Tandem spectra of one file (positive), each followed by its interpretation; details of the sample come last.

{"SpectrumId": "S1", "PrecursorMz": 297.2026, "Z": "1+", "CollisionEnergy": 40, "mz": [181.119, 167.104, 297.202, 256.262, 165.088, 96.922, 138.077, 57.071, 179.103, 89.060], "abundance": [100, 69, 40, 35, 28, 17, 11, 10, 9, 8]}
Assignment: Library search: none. Formula: undetermined. Low-mass fragments fit 138.077 C5H8N5+, 89.060 C4H9O2+. RT 6.8 min.

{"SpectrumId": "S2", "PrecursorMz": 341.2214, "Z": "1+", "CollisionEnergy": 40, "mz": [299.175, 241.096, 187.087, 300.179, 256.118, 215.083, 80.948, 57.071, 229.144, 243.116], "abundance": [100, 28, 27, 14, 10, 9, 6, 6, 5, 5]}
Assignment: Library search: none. Formula candidates: C21H29N2O2+ 0.32. Mass differences fit C3H6 to 299.175. RT 6.8 min.

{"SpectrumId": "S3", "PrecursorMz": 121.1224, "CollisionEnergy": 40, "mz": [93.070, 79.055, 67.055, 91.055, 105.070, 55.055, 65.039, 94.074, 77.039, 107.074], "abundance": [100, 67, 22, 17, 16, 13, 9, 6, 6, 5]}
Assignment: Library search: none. Formula: undetermined. RT 6.8 min.

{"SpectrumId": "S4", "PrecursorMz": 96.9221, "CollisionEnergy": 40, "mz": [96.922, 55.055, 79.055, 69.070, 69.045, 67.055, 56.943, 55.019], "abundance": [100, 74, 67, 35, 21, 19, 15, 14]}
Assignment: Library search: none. Formula: undetermined. RT 6.8 min.

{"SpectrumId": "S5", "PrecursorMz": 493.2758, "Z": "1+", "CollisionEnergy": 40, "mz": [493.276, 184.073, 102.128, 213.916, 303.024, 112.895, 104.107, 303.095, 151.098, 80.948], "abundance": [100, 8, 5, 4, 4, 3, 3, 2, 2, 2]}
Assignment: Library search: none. Formula: undetermined. Low-mass fragments fit 151.098 C7H11N4+, 104.107 C5H14NO+, 102.128 C6H16N+. RT 6.8 min.

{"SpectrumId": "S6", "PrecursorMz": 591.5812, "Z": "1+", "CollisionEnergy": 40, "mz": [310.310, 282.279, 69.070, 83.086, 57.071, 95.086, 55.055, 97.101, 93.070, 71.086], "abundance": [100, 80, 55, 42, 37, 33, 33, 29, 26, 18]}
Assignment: Ion formula probably C38H75N2O2+. RT 6.8 min.
Assigned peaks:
  m/z 55.055 C4H7+
  m/z 57.071 C4H9+
  m/z 69.070 C5H9+
  m/z 71.086 C5H11+
  m/z 83.086 C6H11+
  m/z 93.070 C7H9+
  m/z 95.086 C7H11+
  m/z 97.101 C7H13+
  m/z 282.279 C18H36NO+
  m/z 310.310 C20H40NO+

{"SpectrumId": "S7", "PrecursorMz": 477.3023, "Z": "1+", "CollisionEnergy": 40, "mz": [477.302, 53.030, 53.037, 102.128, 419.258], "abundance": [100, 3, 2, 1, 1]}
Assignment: Ion formula C22H46NaO9+; adduct and structure open. Another ion of the same compound would help confirm this. RT 6.8 min.

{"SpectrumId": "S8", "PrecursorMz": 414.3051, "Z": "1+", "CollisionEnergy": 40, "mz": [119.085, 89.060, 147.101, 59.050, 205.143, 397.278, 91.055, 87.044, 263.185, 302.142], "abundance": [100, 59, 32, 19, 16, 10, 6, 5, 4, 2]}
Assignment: Ion C19H44NO8+, likely [M+NH4]+ of C19H40O8; structure open. RT 6.8 min.
Assigned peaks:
  m/z 59.050 C3H7O+
  m/z 87.044 C4H7O2+
  m/z 89.060 C4H9O2+
  m/z 91.055 C7H7+
  m/z 119.085 C9H11+
  m/z 147.101 C7H15O3+
  m/z 205.143 C10H21O4+

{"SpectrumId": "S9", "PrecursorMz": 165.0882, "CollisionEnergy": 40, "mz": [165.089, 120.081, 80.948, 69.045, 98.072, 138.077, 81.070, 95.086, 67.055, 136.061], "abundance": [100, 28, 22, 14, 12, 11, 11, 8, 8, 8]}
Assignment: Ion formula probably C6H9N6+. The call may need more than this one scan. RT 6.8 min.
Assigned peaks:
  m/z 69.045 C3H5N2+ (C3H4N4 lost)
  m/z 98.072 C4H8N3+ (C2HN3 lost)
  m/z 136.061 C5H6N5+ (CH3N lost)
  m/z 138.077 C5H8N5+ (HCN lost)
  m/z 165.089 C6H9N6+ (precursor)

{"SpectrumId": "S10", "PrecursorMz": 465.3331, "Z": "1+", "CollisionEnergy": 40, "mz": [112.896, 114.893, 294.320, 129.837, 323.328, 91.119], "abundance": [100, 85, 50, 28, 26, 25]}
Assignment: Ion formula C26H50KO4+; adduct and structure open. Another ion of the same compound would help confirm this. RT 6.8 min.

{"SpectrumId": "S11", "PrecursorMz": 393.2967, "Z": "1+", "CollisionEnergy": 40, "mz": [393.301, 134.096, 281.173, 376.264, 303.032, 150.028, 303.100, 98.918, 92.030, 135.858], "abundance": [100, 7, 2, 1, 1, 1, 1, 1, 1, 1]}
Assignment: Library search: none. Formula: undetermined. Low-mass fragments fit 134.096 C9H12N+. RT 6.8 min.

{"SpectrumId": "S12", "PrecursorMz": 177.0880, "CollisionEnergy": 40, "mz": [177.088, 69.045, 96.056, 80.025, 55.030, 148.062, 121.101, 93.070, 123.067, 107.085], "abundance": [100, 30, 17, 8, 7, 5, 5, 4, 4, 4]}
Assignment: Ion C7H9N6+, likely [M+H]+ of C7H8N6; structure open. RT 6.8 min.
Assigned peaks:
  m/z 55.030 C2H3N2+ (C5H6N4 lost)
  m/z 69.045 C3H5N2+ (C4H4N4 lost)
  m/z 80.025 C3H2N3+ (C4H7N3 lost)
  m/z 96.056 C4H6N3+ (C3H3N3 lost)
  m/z 123.067 C5H7N4+ (C2H2N2 lost)
  m/z 148.062 C6H6N5+ (CH3N lost)
  m/z 177.088 C7H9N6+ (precursor)

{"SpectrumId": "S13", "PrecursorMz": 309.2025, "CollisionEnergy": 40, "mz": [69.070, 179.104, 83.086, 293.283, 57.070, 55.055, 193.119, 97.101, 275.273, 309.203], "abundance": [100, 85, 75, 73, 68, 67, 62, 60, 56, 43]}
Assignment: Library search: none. Formula: undetermined. Low-mass fragments fit 97.101 C7H13+, 83.086 C6H11+, 69.070 C5H9+, 57.070 C4H9+, 55.055 C4H7+. RT 6.8 min.

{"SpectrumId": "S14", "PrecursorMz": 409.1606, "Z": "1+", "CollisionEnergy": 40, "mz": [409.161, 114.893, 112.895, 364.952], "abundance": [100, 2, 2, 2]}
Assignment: Ion formula probably C22H26NaO6+. Another ion of the same compound would help confirm this. RT 6.8 min.

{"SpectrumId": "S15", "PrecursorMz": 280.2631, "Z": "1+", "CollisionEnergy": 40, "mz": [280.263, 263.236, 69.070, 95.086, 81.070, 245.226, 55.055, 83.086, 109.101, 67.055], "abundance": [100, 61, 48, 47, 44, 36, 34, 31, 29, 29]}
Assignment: A weak lead: FA 18:2 amide, C18H33NO, [M+H]+. RT 6.8 min.
Assigned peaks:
  m/z 55.055 C4H7+
  m/z 67.055 C5H7+
  m/z 69.070 C5H9+
  m/z 81.070 C6H9+ (C12H25NO lost)
  m/z 83.086 C6H11+ (C12H23NO lost)
  m/z 95.086 C7H11+ (C11H23NO lost)
  m/z 109.101 C8H13+ (C10H21NO lost)
  m/z 245.226 C18H29+ (H2O + NH3 lost)
  m/z 263.236 C18H31O+ (NH3 lost)
  m/z 280.263 C18H34NO+ (precursor)

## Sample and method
Organism or sample type: Homo sapiens
Instrument: Thermo Q Exactive HF-X Orbitrap
Sample metadata: material: gastric cancer cells; method: positive ion mode; genotype: non-targeting control shRNA; strain: SNU-668 Erastin-resistant; chromatography: Reversed phase; ACQUITY UPLC HSS T3 (100 x 2.1 mm, 1.8 µm); sample source: NC5
Title: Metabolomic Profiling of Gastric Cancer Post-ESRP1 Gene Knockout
